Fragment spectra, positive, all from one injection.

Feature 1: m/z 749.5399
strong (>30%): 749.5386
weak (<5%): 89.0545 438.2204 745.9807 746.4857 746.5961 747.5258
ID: Ion formula probably C38H78NaO12+. Another ion of the same compound would help confirm this. Retention 7.6 min.

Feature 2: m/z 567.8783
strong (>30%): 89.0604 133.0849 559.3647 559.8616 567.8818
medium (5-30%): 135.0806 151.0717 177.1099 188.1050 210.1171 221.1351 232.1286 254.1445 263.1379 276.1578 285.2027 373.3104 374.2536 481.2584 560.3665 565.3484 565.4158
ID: Fragments with one fitting formula: 135.0806 C9H11O+. No formula scored well. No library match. Retention 7.6 min.

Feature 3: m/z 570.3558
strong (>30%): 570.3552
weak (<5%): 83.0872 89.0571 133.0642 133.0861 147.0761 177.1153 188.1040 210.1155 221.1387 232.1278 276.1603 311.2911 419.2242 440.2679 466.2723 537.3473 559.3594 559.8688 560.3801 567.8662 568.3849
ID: Fragments with one fitting formula: 147.0761 C5H11N2O3+, 133.0861 C6H13O3+. Often a marker: 133.0861 (polyethylene glycol unit); isomers are possible. No formula scored well. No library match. Retention 7.7 min.

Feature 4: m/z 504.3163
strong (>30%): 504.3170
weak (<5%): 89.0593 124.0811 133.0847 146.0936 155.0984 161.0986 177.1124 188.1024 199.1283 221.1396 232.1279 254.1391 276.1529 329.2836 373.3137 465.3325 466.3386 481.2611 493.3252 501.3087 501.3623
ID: Ion formula probably C25H46NO9+. Retention 7.7 min.

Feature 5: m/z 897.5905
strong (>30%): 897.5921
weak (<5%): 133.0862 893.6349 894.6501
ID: Ion formula probably C44H90KO15+. Another ion of the same compound would help confirm this. Retention 7.7 min.

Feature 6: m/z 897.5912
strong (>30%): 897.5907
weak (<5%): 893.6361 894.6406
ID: Ion formula probably C44H90KO15+. Another ion of the same compound would help confirm this. Retention 7.7 min.

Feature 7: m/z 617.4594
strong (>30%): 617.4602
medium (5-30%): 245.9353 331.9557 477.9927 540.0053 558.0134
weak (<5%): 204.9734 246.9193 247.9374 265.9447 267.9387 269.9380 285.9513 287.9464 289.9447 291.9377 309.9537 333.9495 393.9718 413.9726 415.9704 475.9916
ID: Ion formula probably C32H66NaO9+. Another ion of the same compound would help confirm this. Retention 7.7 min.

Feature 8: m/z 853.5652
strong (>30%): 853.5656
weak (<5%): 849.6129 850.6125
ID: Ion formula probably C42H86KO14+. Another ion of the same compound would help confirm this. Retention 7.8 min.

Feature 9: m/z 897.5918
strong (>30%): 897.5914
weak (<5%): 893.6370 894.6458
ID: Ion formula probably C44H90KO15+. Another ion of the same compound would help confirm this. Retention 7.8 min.

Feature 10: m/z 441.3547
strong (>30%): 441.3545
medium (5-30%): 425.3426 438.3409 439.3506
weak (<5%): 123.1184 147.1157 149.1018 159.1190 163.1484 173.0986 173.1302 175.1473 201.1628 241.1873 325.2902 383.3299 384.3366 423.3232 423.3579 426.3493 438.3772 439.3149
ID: Fragments with one fitting formula: 163.1484 C12H19+. No formula scored well. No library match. Retention 7.8 min.

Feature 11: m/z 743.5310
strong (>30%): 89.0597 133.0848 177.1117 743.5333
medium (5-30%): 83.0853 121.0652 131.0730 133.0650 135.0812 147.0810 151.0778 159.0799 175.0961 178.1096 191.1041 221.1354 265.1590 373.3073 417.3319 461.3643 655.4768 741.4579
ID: Fragments with one fitting formula: 121.0652 C8H9O+, 89.0597 C4H9O2+, 83.0853 C6H11+. Often a marker: 89.0597 (polyethylene glycol unit); isomers are possible. No formula scored well. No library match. Retention 7.8 min.

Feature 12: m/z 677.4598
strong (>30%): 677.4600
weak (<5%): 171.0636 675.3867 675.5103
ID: Ion formula probably C34H70KO10+. Another ion of the same compound would help confirm this. Retention 7.8 min.

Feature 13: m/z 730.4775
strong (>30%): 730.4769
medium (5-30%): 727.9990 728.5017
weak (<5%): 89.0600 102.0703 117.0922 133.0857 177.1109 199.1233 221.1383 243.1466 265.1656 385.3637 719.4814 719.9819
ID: Fragments with one fitting formula: 133.0857 C6H13O3+, 89.0600 C4H9O2+. No formula scored well. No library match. Retention 7.9 min.

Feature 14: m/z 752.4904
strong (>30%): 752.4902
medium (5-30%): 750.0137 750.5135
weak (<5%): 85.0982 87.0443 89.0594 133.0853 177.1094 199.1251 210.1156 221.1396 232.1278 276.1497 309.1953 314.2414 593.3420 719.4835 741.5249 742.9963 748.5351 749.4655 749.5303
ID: Fragments with one fitting formula: 89.0594 C4H9O2+, 87.0443 C4H7O2+. Often a marker: 89.0594 (polyethylene glycol unit); isomers are possible. No formula scored well. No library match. Retention 7.9 min.

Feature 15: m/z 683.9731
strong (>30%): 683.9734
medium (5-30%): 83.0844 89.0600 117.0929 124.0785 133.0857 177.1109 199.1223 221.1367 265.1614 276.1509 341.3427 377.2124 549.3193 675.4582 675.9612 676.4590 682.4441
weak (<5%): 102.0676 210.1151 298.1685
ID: Fragments with one fitting formula: 133.0857 C6H13O3+, 89.0600 C4H9O2+. Often a marker: 133.0857 (polyethylene glycol unit), 89.0600 (polyethylene glycol unit); isomers are possible. No formula scored well. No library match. Retention 8.0 min.
